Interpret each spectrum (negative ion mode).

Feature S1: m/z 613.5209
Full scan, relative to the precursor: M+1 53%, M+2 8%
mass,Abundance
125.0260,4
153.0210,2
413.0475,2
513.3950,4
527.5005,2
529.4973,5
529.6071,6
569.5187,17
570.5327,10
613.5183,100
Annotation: Ion formula probably C40H69O4-. This scan alone may not settle the call. Observed at 6.5 min. Energy setting: 20.

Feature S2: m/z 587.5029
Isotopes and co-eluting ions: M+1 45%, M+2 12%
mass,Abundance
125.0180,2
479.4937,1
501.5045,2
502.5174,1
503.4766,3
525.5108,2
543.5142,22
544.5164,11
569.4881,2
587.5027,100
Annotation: Ion C38H67O4-, likely [M-H]- of C38H68O4; structure open. This scan alone may not settle the call. Estimated probability 0.89. Observed at 6.5 min. Energy setting: 20.
Assigned peaks: m/z 501.5045 C35H65O- loss of C3H2O3; m/z 543.5142 C37H67O2- loss of CO2; m/z 587.5027 precursor

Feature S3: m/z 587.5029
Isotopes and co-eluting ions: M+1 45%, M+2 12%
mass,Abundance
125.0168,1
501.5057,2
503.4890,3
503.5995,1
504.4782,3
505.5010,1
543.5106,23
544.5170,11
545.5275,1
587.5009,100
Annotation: The ion is C38H67O4-. This scan alone may not settle the call. Observed at 6.5 min. Energy setting: 20.

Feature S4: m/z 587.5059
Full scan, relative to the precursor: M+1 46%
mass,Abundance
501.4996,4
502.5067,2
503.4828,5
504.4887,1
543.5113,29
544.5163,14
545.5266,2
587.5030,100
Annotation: Ion C38H67O4-, likely [M-H]- of C38H68O4; structure open. This scan alone may not settle the call. Estimated probability 0.89. Observed at 6.6 min. Energy setting: 20.
Assigned peaks: m/z 503.4828 C34H63O2- loss of C4H4O2; m/z 543.5113 C37H67O2- loss of CO2; m/z 587.5030 precursor

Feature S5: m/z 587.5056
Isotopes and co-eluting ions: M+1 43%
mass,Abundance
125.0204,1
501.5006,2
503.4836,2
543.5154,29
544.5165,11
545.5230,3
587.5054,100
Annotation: Ion C38H67O4-, likely [M-H]- of C38H68O4; structure open. This scan alone may not settle the call. Estimated probability 0.89. Observed at 6.6 min. Energy setting: 20.
Assigned peaks: m/z 503.4836 C34H63O2- loss of C4H4O2; m/z 543.5154 C37H67O2- loss of CO2; m/z 587.5054 precursor

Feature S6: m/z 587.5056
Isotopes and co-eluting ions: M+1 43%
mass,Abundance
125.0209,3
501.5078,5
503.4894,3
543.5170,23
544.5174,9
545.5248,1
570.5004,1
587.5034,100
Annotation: Ion C38H67O4-, likely [M-H]- of C38H68O4; structure open. This scan alone may not settle the call. Estimated probability 0.89. Observed at 6.6 min. Energy setting: 20.
Assigned peaks: m/z 543.5170 C37H67O2- loss of CO2; m/z 587.5034 precursor

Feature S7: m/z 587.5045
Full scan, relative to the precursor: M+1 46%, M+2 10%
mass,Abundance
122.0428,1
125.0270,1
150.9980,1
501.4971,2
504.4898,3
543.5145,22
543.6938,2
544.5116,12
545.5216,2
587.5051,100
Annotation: Ion C38H67O4-, likely [M-H]- of C38H68O4; structure open. This scan alone may not settle the call. Estimated probability 0.89. Observed at 6.6 min. Energy setting: 20.
Assigned peaks: m/z 543.5145 C37H67O2- loss of CO2; m/z 587.5051 precursor

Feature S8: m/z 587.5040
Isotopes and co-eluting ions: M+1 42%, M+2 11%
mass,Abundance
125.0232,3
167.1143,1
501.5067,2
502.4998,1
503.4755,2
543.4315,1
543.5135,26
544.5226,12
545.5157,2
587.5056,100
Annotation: Ion C38H67O4-, likely [M-H]- of C38H68O4; structure open. This scan alone may not settle the call. Estimated probability 0.89. Observed at 6.6 min. Energy setting: 20.
Assigned peaks: m/z 501.5067 C35H65O- loss of C3H2O3; m/z 543.5135 C37H67O2- loss of CO2; m/z 587.5056 precursor

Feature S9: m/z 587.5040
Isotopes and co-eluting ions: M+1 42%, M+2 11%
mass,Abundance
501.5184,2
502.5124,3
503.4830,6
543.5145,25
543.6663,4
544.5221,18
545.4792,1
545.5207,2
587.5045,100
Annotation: Ion C38H67O4-, likely [M-H]- of C38H68O4; structure open. This scan alone may not settle the call. Estimated probability 0.89. Observed at 6.6 min. Energy setting: 20.
Assigned peaks: m/z 503.4830 C34H63O2- loss of C4H4O2; m/z 543.5145 C37H67O2- loss of CO2; m/z 587.5045 precursor

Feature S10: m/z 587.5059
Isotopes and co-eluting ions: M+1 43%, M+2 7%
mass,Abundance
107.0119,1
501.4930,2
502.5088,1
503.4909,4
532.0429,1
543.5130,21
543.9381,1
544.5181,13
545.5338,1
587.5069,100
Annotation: Ion C38H67O4-, likely [M-H]- of C38H68O4; structure open. This scan alone may not settle the call. Estimated probability 0.89. Observed at 6.6 min. Energy setting: 20.
Assigned peaks: m/z 543.5130 C37H67O2- loss of CO2; m/z 587.5069 precursor

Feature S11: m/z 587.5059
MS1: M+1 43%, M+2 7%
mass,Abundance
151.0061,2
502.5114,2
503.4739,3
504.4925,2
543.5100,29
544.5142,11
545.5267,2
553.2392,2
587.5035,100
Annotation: The ion is C38H67O4-. This scan alone may not settle the call. Observed at 6.6 min. Energy setting: 20.

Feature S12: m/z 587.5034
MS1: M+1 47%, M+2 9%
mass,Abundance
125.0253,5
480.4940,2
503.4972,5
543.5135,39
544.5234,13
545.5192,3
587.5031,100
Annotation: Ion C38H67O4-, likely [M-H]- of C38H68O4; structure open. This scan alone may not settle the call. Estimated probability 0.89. Observed at 6.6 min. Energy setting: 20.
Assigned peaks: m/z 125.0253 C6H5O3-; m/z 543.5135 C37H67O2- loss of CO2; m/z 587.5031 precursor

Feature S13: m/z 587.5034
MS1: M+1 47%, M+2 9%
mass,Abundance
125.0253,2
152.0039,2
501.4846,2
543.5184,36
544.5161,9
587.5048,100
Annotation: The ion is C38H67O4-. This scan alone may not settle the call. Observed at 6.6 min. Energy setting: 20.

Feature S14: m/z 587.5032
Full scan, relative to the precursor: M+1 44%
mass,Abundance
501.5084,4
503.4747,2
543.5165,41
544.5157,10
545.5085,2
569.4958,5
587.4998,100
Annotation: Formula candidates: C38H67O4- (score 0.84, explains 39%). Top candidate: [M-H]- of C38H68O4. Assuming C38H67O4-: peaks explained: 569.4958 C38H65O3-, 543.5165 C37H67O2-. Observed at 6.6 min. Energy setting: 20.

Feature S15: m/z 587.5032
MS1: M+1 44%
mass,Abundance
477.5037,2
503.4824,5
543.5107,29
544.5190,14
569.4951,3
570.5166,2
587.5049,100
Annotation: The ion is C38H67O4-. This scan alone may not settle the call. Observed at 6.6 min. Energy setting: 20.

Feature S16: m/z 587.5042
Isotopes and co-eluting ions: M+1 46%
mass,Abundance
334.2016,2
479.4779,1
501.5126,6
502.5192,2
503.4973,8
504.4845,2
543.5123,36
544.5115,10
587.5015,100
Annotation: Ion C38H67O4-, likely [M-H]- of C38H68O4; structure open. This scan alone may not settle the call. Estimated probability 0.89. Observed at 6.6 min. Energy setting: 20.
Assigned peaks: m/z 543.5123 C37H67O2- loss of CO2; m/z 587.5015 precursor

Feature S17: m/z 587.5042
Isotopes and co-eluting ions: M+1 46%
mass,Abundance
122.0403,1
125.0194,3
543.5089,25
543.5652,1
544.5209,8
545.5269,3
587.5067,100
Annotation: The ion is C38H67O4-. This scan alone may not settle the call. Observed at 6.6 min. Energy setting: 20.

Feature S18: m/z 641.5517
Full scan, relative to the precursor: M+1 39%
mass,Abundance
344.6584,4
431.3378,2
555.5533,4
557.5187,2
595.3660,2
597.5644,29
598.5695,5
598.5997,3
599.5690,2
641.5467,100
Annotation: Ion formula probably C42H73O4-. Estimated probability 0.64. Observed at 7.0 min. Energy setting: 20.
Assigned peaks: m/z 555.5533 C39H71O- loss of C3H2O3; m/z 597.5644 C41H73O2- loss of CO2; m/z 641.5467 precursor

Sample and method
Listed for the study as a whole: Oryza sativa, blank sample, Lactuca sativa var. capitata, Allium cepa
MS platform: Waters Xevo G2 Q-Tof
Run details: tissue: leaf, stem; organism: Allium fistulosum
Study: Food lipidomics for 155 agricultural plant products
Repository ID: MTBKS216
